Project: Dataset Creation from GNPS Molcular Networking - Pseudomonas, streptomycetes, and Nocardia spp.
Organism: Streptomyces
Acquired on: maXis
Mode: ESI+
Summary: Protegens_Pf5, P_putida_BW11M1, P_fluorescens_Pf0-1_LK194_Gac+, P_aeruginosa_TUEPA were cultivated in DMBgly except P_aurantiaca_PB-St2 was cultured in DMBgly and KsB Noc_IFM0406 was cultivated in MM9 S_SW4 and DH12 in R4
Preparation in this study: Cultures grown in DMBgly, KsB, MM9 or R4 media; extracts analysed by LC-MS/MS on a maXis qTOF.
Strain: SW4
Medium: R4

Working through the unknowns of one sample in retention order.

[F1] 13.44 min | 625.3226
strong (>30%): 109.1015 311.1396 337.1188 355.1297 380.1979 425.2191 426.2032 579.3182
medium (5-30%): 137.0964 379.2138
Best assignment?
Mass differences fit CH2O2 to 579.3182. Low-mass fragments fit 137.0964 C9H13O+, 109.1015 C8H13+. Tentative formulas, best first: C33H45N4O8+ (score 0.30, explains 100%). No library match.

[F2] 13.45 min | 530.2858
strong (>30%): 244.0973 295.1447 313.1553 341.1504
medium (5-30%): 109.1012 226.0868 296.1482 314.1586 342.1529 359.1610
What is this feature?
Main product ions: 341.1504 C19H21N2O4+, 313.1553 C18H21N2O3+, 295.1447 C18H19N2O2+, 244.0973 C14H14NO3+. [M+H]+ of C28H39N3O7; best candidate, uncertain: CC1=CC(O)CC(O)Cc2nc(co2)C(=O)N2CCCC2C(=O)OC(C(C)C)C(C)C=CC(=O)NCC=C1. Class: Macrolide lactams.
Candidates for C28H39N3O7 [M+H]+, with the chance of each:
- CC1=CC(O)CC(O)Cc2nc(co2)C(=O)N2CCCC2C(=O)OC(C(C)C)C(C)C=CC(=O)NCC=C1 (0.65)
- CC1=CC(O)CC(CO)c2nc(co2)C(=O)N2CCCC2C(=O)OC(C(C)C)C(C)C=CC(=O)NCC=C1 (0.03)
- other (0.32)

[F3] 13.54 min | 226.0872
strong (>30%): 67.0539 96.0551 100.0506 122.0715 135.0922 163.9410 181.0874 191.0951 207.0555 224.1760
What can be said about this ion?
Low-mass fragments fit 135.0922 C8H11N2+, 122.0715 C6H8N3+, 67.0539 C5H7+. No confident formula. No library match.

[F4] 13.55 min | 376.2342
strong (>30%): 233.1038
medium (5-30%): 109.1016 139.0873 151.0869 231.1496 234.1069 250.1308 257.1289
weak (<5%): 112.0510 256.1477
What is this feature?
Low-mass fragments fit 151.0869 C8H11N2O+, 139.0873 C7H11N2O+, 109.1016 C8H13+. Tentative formulas, best first: C19H30N5O3+ (score 0.22, explains 78%). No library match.

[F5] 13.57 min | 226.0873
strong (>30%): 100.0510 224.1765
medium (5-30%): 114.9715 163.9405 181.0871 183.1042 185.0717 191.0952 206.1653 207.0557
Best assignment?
No confident formula. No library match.

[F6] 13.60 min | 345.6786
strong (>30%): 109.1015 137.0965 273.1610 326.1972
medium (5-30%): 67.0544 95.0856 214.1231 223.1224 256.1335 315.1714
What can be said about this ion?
Low-mass fragments fit 137.0965 C9H13O+, 109.1015 C8H13+, 95.0856 C7H11+, 67.0544 C5H7+. No confident formula. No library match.

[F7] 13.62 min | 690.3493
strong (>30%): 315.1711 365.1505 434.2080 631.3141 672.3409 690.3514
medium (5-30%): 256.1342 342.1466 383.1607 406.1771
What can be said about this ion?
Mass differences fit H2O to 672.3409. Tentative formulas, best first: C40H47F3N3O4+ (score 0.80, explains 95%). If right, neutral C40H46F3N3O4, [M+H]+. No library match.

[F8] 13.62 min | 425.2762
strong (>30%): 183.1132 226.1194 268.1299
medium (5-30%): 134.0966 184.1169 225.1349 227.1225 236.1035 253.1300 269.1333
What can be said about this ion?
Low-mass fragments fit 134.0966 C9H12N+. No confident formula. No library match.

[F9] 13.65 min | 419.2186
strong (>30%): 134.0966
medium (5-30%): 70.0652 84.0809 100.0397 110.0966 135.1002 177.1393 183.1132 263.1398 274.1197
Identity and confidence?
Low-mass fragments fit 134.0966 C9H12N+, 110.0966 C7H12N+, 100.0397 C4H6NO2+, 84.0809 C5H10N+, 70.0652 C4H8N+. No confident formula. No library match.

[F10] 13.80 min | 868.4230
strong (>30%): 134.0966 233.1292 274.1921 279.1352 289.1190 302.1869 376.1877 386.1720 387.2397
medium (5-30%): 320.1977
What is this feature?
Low-mass fragments fit 134.0966 C9H12N+. No confident formula. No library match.

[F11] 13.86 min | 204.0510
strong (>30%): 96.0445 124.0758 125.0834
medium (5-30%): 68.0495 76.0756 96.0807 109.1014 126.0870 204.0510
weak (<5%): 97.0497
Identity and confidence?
Low-mass fragments fit 96.0445 C5H6NO+, 68.0495 C4H6N+. Tentative formulas, best first: C8H14NOS2+ (score 0.79, explains 89%). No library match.

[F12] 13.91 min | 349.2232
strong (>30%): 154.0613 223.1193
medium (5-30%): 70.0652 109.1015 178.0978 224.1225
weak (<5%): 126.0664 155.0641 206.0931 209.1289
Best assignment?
Low-mass fragments fit 154.0613 C6H8N3O2+, 109.1015 C8H13+, 70.0652 C4H8N+. Tentative formulas, best first: C18H29N4O3+ (score 0.53, explains 84%). If right, neutral C18H28N4O3, [M+H]+. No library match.

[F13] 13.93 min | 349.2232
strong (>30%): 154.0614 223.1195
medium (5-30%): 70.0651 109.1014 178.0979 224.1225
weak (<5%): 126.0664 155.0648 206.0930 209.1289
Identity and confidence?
Tentative formulas, best first: C18H29N4O3+ (score 0.73, explains 84%). If right, neutral C18H28N4O3, [M+H]+. If C18H29N4O3+: assigned ions: 223.1195 C10H15N4O2+, 154.0614 C6H8N3O2+, 70.0651 C4H8N+. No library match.

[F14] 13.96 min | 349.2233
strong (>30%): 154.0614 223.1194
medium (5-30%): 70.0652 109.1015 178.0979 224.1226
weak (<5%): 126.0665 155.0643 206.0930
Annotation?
Low-mass fragments fit 154.0614 C6H8N3O2+, 109.1015 C8H13+, 70.0652 C4H8N+. Tentative formulas, best first: C18H29N4O3+ (score 0.73, explains 84%). If right, neutral C18H28N4O3, [M+H]+. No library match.

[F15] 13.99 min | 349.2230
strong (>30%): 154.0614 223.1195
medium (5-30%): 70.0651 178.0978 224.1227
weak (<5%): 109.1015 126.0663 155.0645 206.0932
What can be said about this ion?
Tentative formulas, best first: C18H29N4O3+ (score 0.77, explains 86%). If right, neutral C18H28N4O3, [M+H]+. If C18H29N4O3+: main product ions: 223.1195 C10H15N4O2+, 154.0614 C6H8N3O2+. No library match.
